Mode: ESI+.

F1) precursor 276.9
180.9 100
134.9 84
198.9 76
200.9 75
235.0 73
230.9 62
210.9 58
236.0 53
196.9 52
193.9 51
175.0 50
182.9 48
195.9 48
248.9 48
Reads as inorganic or metal-containing ion. (p = 0.65). RT 258 s.

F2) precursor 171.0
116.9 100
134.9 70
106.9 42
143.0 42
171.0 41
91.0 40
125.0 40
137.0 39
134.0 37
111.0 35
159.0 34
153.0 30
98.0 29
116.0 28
Reads as inorganic or metal-containing ion. (p = 0.65). RT 263 s.

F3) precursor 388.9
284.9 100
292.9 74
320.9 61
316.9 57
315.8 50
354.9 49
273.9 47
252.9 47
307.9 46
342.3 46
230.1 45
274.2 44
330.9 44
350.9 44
Reads as inorganic or metal-containing ion. (p = 0.65). RT 275 s.

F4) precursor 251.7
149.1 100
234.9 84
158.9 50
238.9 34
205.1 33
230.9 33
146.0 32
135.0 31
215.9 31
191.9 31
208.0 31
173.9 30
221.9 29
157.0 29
Reads as inorganic or metal-containing ion. (p = 0.65). RT 284 s.

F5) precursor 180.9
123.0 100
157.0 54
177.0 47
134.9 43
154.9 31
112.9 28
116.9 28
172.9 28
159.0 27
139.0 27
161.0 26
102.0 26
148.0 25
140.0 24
Reads as inorganic or metal-containing ion. (p = 0.65). RT 291 s.

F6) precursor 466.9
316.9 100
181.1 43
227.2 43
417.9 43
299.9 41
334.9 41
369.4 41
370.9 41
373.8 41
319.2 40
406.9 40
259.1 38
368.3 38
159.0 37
Reads as inorganic or metal-containing ion. (p = 0.65). RT 292 s.

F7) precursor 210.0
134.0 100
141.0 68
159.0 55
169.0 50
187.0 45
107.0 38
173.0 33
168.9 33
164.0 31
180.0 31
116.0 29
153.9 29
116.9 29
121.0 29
Reads as inorganic or metal-containing ion. (p = 0.65). RT 295 s.

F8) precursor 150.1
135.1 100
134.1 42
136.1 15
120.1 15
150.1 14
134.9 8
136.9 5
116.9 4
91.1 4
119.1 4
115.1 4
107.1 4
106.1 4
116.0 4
Best ion formula, uncertain: C10H16N+. (p = 0.90). RT 298 s.

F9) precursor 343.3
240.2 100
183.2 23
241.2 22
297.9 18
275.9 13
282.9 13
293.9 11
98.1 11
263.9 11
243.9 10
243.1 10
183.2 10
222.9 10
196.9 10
Best ion formula, uncertain: C19H39N2O3+. RT 304 s.

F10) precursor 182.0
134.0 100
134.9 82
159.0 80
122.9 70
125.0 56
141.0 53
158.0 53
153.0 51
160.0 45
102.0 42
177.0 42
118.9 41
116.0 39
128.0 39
Reads as inorganic or metal-containing ion. (p = 0.65). RT 313 s.

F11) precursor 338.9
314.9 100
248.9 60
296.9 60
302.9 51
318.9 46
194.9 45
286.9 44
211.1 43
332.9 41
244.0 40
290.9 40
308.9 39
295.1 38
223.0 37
Reads as inorganic or metal-containing ion. (p = 0.65). RT 319 s.

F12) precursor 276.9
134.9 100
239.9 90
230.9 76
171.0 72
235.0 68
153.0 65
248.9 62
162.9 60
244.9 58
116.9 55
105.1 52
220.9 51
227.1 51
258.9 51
Reads as inorganic or metal-containing ion. (p = 0.65). RT 323 s.

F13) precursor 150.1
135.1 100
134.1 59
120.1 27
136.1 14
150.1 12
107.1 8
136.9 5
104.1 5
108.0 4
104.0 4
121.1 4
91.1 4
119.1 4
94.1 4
Ion formula C10H16N+; adduct and structure open. Class: Pyridines and derivatives. A better scan would help confirm this. (p = 0.98). RT 329 s.

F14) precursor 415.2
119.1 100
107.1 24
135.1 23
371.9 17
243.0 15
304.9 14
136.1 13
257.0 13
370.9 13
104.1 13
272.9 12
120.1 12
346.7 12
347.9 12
Best ion formula, uncertain: C24H31O6+. A better scan would help confirm this. RT 330 s.

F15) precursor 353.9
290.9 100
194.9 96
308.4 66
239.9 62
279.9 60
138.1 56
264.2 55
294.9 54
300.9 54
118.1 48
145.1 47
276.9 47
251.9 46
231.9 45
Reads as inorganic or metal-containing ion. (p = 0.65). RT 343 s.

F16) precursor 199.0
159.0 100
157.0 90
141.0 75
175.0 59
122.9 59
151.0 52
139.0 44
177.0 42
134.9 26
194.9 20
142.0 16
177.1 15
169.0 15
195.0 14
Reads as inorganic or metal-containing ion. (p = 0.80). RT 343 s.

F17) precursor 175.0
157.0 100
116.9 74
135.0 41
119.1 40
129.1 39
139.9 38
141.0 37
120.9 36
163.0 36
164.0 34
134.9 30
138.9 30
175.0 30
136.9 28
Reads as inorganic or metal-containing ion. (p = 0.65). RT 353 s.

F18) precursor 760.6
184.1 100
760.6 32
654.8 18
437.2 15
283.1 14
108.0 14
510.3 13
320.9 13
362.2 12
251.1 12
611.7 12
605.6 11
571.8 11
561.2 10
Likely formula C42H82NO8P ([M+H]+, ion C42H83NO8P+). RT 354 s.

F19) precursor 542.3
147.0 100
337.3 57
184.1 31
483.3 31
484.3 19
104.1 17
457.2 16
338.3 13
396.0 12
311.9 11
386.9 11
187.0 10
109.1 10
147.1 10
Tentatively the lipid LPC 20:5 (C28H48NO7P, [M+H]+). RT 359 s.

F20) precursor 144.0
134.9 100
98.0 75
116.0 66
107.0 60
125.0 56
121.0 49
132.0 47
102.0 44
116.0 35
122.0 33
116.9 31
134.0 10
Reads as inorganic or metal-containing ion. (p = 0.65). RT 362 s.

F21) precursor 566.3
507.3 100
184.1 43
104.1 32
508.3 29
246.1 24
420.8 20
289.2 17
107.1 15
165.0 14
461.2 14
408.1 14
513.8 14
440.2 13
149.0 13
Best ion formula, uncertain: C28H50NNaO7P+. This ion alone may not settle the call. RT 365 s.

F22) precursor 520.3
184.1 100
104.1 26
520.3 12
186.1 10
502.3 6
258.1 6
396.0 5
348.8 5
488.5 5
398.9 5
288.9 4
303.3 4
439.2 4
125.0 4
Tentatively the lipid LPC 18:2 (C26H50NO7P, [M+H]+). (p = 0.64). RT 366 s.

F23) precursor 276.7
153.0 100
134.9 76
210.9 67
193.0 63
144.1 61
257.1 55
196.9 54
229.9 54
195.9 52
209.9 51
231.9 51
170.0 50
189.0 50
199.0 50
Reads as inorganic or metal-containing ion. (p = 0.65). RT 370 s.

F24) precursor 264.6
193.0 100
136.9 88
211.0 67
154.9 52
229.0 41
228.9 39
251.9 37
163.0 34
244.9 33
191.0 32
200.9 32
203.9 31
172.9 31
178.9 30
Reads as inorganic or metal-containing ion. (p = 0.65). RT 371 s.

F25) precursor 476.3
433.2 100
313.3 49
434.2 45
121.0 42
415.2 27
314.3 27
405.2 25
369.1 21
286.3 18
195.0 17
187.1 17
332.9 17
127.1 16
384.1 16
Best ion formula, uncertain: C21H44NNaO7P+. RT 371 s.

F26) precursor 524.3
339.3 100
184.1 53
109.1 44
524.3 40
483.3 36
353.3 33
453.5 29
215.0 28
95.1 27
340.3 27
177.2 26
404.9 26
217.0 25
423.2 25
Best ion formula, uncertain: C24H47NO9P+. A better scan would help confirm this. RT 373 s.

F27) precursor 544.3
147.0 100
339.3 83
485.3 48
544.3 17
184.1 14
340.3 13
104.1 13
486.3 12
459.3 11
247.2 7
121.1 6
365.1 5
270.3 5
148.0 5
Tentatively the lipid LPC 20:4 (C28H50NO7P, [M+H]+). (p = 0.69). RT 379 s.

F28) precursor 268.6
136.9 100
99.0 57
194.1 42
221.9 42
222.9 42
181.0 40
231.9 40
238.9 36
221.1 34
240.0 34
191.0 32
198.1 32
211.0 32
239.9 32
Reads as inorganic or metal-containing ion. (p = 0.65). RT 380 s.

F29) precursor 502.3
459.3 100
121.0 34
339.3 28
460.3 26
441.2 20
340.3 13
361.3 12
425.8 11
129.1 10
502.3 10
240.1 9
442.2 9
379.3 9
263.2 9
Ion formula C23H46NNaO7P+; adduct and structure open. A better scan would help confirm this. RT 380 s.

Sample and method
Source: Homo sapiens
Instrument: maXis
Run details: material: sputum; clinical group: cystic fibrosis; extract: ethyl acetate then methanol; method: maXis qTOF, positive mode
Data set: 4y longitudinal
Keywords: cystic fibrosis, sputum
